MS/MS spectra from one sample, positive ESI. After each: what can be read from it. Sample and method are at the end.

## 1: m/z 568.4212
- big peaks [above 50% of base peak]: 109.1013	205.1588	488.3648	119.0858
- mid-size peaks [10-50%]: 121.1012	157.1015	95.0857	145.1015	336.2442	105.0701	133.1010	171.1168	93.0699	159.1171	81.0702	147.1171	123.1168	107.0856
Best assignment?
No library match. No formula scored well. Low-mass fragments fit 171.1168 C13H15+, 159.1171 C12H15+, 157.1015 C12H13+, 147.1171 C11H15+, 145.1015 C11H13+, 133.1010 C10H13+, 123.1168 C9H15+, 121.1012 C9H13+, 119.0858 C9H11+, 109.1013 C8H13+, 107.0856 C8H11+, 105.0701 C8H9+, 95.0857 C7H11+, 93.0699 C7H9+, 81.0702 C6H9+. RT = 393 s

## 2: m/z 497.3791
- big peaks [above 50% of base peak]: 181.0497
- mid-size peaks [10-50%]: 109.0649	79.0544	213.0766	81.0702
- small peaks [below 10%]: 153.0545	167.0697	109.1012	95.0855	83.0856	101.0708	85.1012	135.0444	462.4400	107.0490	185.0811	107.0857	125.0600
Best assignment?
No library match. No formula scored well. Low-mass fragments fit 125.0600 C7H9O2+, 109.1012 C8H13+, 107.0857 C8H11+, 101.0708 C4H9N2O+, 95.0855 C7H11+, 85.1012 C6H13+, 83.0856 C6H11+, 81.0702 C6H9+, 79.0544 C6H7+. RT = 398 s

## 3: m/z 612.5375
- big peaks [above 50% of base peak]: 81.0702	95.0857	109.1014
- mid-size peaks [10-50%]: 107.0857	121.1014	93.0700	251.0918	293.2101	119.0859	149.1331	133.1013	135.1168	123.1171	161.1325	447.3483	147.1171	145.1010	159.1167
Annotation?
Ion formula probably C40H70NO3+. RT = 401 s.
Peak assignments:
- 81.0702 C6H9+
- 93.0700 C7H9+
- 95.0857 C7H11+
- 107.0857 C8H11+
- 109.1014 C8H13+
- 119.0859 C9H11+
- 121.1014 C9H13+
- 123.1171 C9H15+
- 133.1013 C10H13+
- 135.1168 C10H15+
- 145.1010 C11H13+
- 147.1171 C11H15+
- 149.1331 C11H17+
- 159.1167 C12H15+
- 161.1325 C12H17+
- 293.2101 C18H29O3+

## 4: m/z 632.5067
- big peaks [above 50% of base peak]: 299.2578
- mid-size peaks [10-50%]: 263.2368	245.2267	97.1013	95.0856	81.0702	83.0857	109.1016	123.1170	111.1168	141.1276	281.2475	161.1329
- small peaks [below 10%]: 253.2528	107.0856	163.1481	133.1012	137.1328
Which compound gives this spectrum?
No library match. Tentative formulas, best first: C35H70NO8+ (100% of fragment height); C42H66NO3+ (100% of fragment height). Low-mass fragments fit 163.1481 C12H19+, 161.1329 C12H17+, 141.1276 C9H17O+, 137.1328 C10H17+, 133.1012 C10H13+, 123.1170 C9H15+, 111.1168 C8H15+, 109.1016 C8H13+, 107.0856 C8H11+, 97.1013 C7H13+, 95.0856 C7H11+, 83.0857 C6H11+, 81.0702 C6H9+. RT = 402 s

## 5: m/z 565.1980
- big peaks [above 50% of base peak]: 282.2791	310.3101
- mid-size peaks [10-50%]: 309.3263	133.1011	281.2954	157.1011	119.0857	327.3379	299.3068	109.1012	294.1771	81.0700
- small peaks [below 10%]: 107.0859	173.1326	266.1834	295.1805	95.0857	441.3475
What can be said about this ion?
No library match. No formula scored well. Low-mass fragments fit 173.1326 C13H17+, 157.1011 C12H13+, 133.1011 C10H13+, 119.0857 C9H11+, 109.1012 C8H13+, 107.0859 C8H11+, 95.0857 C7H11+, 81.0700 C6H9+. RT = 411 s

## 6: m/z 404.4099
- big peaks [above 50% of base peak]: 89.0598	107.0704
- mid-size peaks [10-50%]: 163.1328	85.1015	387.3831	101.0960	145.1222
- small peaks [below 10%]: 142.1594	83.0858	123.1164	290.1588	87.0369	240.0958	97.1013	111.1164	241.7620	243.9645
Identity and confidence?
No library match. No formula scored well. Mass differences fit NH3 to 387.3831. Low-mass fragments fit 163.1328 C8H19O3+, 142.1594 C9H20N+, 123.1164 C9H15+, 107.0704 C4H11O3+, 89.0598 C4H9O2+, 85.1015 C6H13+, 83.0858 C6H11+. Often a marker: 89.0598 (polyethylene glycol unit); isomers are possible. RT = 412 s

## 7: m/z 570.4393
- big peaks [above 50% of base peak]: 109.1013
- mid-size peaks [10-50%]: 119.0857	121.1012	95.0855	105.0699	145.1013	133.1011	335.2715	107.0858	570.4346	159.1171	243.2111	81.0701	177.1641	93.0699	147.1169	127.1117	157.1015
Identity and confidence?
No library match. Tentative formulas, best first: C32H60NO7+ (95% of fragment height). Low-mass fragments fit 159.1171 C12H15+, 157.1015 C12H13+, 147.1169 C11H15+, 145.1013 C11H13+, 133.1011 C10H13+, 121.1012 C9H13+, 119.0857 C9H11+, 109.1013 C8H13+, 107.0858 C8H11+, 105.0699 C8H9+, 95.0855 C7H11+, 93.0699 C7H9+, 81.0701 C6H9+. RT = 422 s

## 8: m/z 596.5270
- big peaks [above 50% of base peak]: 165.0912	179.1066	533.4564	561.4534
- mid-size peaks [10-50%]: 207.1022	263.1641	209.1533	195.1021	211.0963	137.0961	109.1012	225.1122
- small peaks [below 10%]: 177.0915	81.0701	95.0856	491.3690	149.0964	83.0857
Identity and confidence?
Ion formula probably C36H70NO5+. RT = 422 s.
Peak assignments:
- 81.0701 C6H9+
- 83.0857 C6H11+
- 95.0856 C7H11+
- 109.1012 C8H13+
- 137.0961 C9H13O+
- 149.0964 C10H13O+
- 165.0912 C10H13O2+
- 177.0915 C11H13O2+
- 179.1066 C11H15O2+
- 195.1021 C11H15O3+
- 207.1022 C12H15O3+
- 209.1533 C13H21O2+
- 211.0963 C11H15O4+
- 225.1122 C12H17O4+
- 263.1641 C16H23O3+
- 533.4564 C34H61O4+

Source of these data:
Source: Amycolatopsis
MS platform: Q-Exactive
Study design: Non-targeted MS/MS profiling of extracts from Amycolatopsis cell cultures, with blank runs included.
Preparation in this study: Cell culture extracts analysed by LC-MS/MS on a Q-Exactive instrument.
Material: cell culture extract
Method: Q-Exactive LC-MS/MS
Project: Amycolatopsis Extracts
Repository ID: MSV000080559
